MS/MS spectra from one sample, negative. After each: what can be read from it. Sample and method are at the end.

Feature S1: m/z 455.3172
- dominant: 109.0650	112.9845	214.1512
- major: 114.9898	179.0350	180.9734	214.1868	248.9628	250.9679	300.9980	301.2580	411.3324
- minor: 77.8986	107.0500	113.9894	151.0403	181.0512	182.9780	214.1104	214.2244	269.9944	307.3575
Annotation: The ion is C29H43O4-. A better scan would help confirm this. Much of the strong signal is not assigned to this ion. The spectrum may be mixed. RT 9.8 min. Energy setting: 40.

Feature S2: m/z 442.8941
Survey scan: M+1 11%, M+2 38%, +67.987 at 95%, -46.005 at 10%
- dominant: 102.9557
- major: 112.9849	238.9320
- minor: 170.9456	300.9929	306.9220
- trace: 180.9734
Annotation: Reads as inorganic or metal-containing ion. Confidence 0.80. RT 9.7 min. Energy setting: 40.

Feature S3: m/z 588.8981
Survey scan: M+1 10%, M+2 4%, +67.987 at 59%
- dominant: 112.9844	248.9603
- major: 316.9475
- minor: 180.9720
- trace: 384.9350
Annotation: Reads as inorganic or metal-containing ion. Confidence 0.80. RT 9.8 min. Energy setting: 40.

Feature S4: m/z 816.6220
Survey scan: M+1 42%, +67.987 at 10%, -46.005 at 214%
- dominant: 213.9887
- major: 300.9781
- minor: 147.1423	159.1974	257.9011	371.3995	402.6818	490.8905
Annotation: Tentative composition C45H86NO11-. Another ion of the same compound would help confirm this. Confidence 0.85. RT 9.7 min. Energy setting: 40.

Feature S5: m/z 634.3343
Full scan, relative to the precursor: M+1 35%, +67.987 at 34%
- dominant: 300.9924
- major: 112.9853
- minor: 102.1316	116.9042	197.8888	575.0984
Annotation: Tentative composition C28H54NNaO11P-. Another ion of the same compound would help confirm this. Confidence 0.55. RT 9.8 min. Energy setting: 40.

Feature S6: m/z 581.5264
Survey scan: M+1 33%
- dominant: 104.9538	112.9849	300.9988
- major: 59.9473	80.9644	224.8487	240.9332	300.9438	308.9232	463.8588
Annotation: Reads as inorganic or metal-containing ion. Confidence 0.80. RT 9.8 min. Energy setting: 40.

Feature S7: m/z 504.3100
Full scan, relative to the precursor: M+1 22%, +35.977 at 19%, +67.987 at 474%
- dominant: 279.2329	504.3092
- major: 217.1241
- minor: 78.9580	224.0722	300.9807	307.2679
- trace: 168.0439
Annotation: The ion is C25H47NO7P-. Another ion of the same compound would help confirm this. RT 9.8 min. Energy setting: 40.

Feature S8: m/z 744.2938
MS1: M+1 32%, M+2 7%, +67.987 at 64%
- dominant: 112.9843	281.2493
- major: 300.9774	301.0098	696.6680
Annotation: Unassigned. RT 9.7 min. Energy setting: 40.

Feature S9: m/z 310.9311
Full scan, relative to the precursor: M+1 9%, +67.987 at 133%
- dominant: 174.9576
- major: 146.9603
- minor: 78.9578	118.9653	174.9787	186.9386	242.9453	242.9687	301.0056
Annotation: Reads as inorganic or metal-containing ion. Confidence 0.80. RT 9.8 min. Energy setting: 40.

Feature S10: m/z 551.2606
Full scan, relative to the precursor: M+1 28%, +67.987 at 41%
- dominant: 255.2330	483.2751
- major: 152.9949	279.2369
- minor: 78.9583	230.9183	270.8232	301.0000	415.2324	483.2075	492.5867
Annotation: Tentative composition C23H45NaO11P-. Another ion of the same compound would help confirm this. RT 9.7 min. Energy setting: 40.

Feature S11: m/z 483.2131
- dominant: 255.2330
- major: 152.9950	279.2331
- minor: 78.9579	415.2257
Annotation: Tentative composition C22H37NaO8P-. Another ion of the same compound would help confirm this. The spectrum may be mixed. RT 9.7 min. Energy setting: 40.

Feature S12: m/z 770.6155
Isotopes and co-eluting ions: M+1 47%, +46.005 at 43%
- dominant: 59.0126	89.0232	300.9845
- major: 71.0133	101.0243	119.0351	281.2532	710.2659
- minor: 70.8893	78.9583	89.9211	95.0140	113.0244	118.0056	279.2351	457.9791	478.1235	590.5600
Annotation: Probably HexCer 38:1;O3, C44H85NO9, as [M-H]-. Confidence 0.83. RT 9.7 min. Energy setting: 40.

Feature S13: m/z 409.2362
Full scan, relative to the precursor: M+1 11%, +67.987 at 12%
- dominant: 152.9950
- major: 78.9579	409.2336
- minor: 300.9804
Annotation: Probably LPA 16:0, C19H39O7P, as [M-H]-. Confidence 0.83. RT 9.7 min. Energy setting: 40.

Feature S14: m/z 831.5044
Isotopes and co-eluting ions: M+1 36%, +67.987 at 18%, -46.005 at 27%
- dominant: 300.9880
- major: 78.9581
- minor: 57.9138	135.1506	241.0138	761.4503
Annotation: Tentative composition C43H76O13P-. Confidence 0.52. RT 9.8 min. Energy setting: 40.

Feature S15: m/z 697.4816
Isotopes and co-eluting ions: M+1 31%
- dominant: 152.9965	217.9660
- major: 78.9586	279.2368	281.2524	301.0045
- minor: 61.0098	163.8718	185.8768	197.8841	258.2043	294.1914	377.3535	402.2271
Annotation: Tentative composition C39H70O8P-. Much of the strong signal is not assigned to this ion. RT 9.8 min. Energy setting: 40.

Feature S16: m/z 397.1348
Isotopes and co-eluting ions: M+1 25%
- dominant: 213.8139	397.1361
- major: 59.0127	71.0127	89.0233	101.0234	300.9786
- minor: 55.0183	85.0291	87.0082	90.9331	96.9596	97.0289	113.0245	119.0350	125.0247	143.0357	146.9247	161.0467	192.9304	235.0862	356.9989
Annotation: Unassigned. RT 9.8 min. Energy setting: 40.

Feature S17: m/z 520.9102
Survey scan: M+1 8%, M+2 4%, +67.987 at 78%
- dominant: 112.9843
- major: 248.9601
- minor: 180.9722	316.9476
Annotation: Reads as inorganic or metal-containing ion. Confidence 0.80. RT 9.8 min. Energy setting: 40.

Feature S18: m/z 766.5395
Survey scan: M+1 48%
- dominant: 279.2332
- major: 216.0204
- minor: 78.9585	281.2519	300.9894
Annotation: The ion is C43H77NO8P-. A better scan would help confirm this. RT 9.7 min. Energy setting: 40.

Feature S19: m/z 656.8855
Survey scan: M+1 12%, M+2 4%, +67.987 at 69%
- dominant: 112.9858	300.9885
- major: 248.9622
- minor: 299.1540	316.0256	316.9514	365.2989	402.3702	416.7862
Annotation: Reads as inorganic or metal-containing ion. Confidence 0.80. RT 9.7 min. Energy setting: 40.

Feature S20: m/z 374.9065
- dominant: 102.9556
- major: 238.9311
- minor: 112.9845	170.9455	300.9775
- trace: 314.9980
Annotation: Likely salt cluster ion: C5H5O10ClNa5-. A better scan would help confirm this. Confidence 0.95. The spectrum may be mixed. RT 9.7 min. Energy setting: 40.

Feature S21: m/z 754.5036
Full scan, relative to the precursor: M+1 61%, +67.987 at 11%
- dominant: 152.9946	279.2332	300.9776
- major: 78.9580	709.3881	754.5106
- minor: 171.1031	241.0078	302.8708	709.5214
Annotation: Tentative composition C41H73NO9P-. RT 9.7 min. Energy setting: 40.

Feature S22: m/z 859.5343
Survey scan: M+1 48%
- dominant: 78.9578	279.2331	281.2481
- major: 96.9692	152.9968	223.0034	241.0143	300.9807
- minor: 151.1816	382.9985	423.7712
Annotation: The ion is C45H80O13P-. A better scan would help confirm this. RT 9.8 min. Energy setting: 40.

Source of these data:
Organism or sample type: Triticum aestivum
Mass spectrometer: Thermo Q Exactive HF-X Orbitrap
Sample metadata: method: negative polarity, C18; material: grain; strain: Zhoumai 22; extract: 80% methanol; sample source: wheat grains; chromatography: Reversed phase; Thermo Hypersil GOLD C18 (100 x 2.1mm, 1.9um)
Study: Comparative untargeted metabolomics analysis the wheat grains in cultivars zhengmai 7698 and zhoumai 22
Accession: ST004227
